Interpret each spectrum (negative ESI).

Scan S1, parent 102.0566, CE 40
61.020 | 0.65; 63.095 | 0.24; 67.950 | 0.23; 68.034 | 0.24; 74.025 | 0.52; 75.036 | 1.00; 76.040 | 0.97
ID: Precursor loses C2H4 to 74.025. Small ions: 76.040 C2H6NO2-, 74.025 C2H4NO2-. Possible markers: 74.025 (glycinate). No confident formula. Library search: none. Observed at 5.9 min.

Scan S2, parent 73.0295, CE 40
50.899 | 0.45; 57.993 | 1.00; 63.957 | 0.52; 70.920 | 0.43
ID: Tentative composition C3H5O2-. Some main peaks are unassigned, so the spectrum may be mixed. Observed at 6.2 min.

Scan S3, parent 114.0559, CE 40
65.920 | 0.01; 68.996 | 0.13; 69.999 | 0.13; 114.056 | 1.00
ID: Tentative composition C5H8NO2-. Observed at 3.6 min.

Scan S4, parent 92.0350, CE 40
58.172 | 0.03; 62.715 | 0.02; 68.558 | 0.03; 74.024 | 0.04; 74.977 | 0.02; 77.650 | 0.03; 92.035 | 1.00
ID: Tentative composition C2H6NO3-. This scan alone may not settle the call. Observed at 3.8 min.

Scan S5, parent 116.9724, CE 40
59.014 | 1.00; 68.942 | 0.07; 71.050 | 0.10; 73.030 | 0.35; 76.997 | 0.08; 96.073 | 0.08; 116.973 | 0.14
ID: No confident formula. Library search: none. Observed at 2.1 min.

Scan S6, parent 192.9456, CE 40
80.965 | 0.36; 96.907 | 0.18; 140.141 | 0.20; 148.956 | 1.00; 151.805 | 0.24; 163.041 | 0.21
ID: Likely inorganic or metal-containing ion. Observed at 3.7 min.

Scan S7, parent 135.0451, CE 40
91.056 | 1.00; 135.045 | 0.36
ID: Likely formula C8H8O2 ([M-H]-, ion C8H7O2-). This scan alone may not settle the call. Observed at 3.7 min.
Chance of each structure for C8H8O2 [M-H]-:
  o-Toluic acid, Cc1ccccc1C(=O)O, p=0.30
  4-Methylbenzoic acid, Cc1ccc(C(=O)O)cc1, p=0.09
  not listed, p=0.61
Peak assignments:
  91.056: C7H7- loss of CO2
  135.045: C8H7O2- precursor

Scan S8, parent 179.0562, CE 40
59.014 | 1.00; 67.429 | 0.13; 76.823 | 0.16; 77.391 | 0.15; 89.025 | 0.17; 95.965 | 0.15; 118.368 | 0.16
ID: Composition C6H11O6-; not identified further. Observed at 3.1 min.
Peak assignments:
  59.014: C2H3O2-
  89.025: C3H5O3- loss of C3H6O3

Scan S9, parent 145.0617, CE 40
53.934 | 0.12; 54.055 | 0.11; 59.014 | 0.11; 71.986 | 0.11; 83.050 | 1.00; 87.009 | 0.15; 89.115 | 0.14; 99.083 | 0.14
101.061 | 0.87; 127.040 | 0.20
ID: Likely formula C5H10N2O3 ([M-H]-, ion C5H9N2O3-). The spectrum may be mixed. Observed at 3.2 min.

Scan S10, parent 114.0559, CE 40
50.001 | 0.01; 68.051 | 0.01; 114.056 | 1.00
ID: Composition C5H8NO2-; not identified further. This scan alone may not settle the call. Observed at 5.3 min.
Peak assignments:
  68.051: C4H6N- loss of CH2O2
  114.056: C5H8NO2- precursor

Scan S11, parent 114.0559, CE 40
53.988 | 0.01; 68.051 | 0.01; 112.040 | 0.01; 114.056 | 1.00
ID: Composition C5H8NO2-; not identified further. Observed at 2.2 min.

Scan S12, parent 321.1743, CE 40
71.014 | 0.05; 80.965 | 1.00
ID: Likely formula C15H30O5S ([M-H]-, ion C15H29O5S-). Observed at 3.0 min.
Chance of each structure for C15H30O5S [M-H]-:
  3-dodecoxy-3-oxopropane-1-sulfonic acid, CCCCCCCCCCCCOC(=O)CCS(=O)(=O)O, p=0.48
  not listed, p=0.52
Peak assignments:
  71.014: C3H3O2-
  80.965: HO3S-

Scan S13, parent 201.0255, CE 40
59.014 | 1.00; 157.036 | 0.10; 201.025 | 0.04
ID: Precursor loses CO2 to 157.036. Ranked ion formulas (unconfirmed): C5H13O4S2- (67% of fragment height). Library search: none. Observed at 3.6 min.

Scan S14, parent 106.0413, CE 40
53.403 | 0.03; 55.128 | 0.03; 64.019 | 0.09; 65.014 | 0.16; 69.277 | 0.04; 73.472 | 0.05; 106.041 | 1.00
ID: Likely formula C5H5N3 ([M-H]-, ion C5H4N3-). Observed at 5.1 min.
Peak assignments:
  64.019: C4H2N- loss of CH2N2
  65.014: C3HN2- loss of C2H3N
  106.041: C5H4N3- precursor

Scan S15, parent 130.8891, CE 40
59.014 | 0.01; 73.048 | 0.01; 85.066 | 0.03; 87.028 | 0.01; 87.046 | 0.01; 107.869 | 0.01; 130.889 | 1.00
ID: No confident formula. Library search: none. Observed at 6.2 min.

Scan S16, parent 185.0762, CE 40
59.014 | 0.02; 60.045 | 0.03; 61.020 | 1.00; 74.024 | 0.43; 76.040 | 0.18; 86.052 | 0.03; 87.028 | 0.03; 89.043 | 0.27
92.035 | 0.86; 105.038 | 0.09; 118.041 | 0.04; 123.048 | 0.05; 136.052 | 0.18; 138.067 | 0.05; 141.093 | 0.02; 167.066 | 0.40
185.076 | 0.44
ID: The ion at 92.035 would be the monomer if this is a proton-bound dimer. Precursor loses H2O to 167.066. No confident formula. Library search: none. Observed at 2.1 min.

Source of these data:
Source: Mus musculus
Instrument: Thermo Q Exactive Orbitrap
Treatment: none (no isotopic labeling)
Material: embryonic stem cell derived eye organoids
Extract: 80% methanol
Strain: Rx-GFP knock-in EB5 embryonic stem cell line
Genotype: wild type
Data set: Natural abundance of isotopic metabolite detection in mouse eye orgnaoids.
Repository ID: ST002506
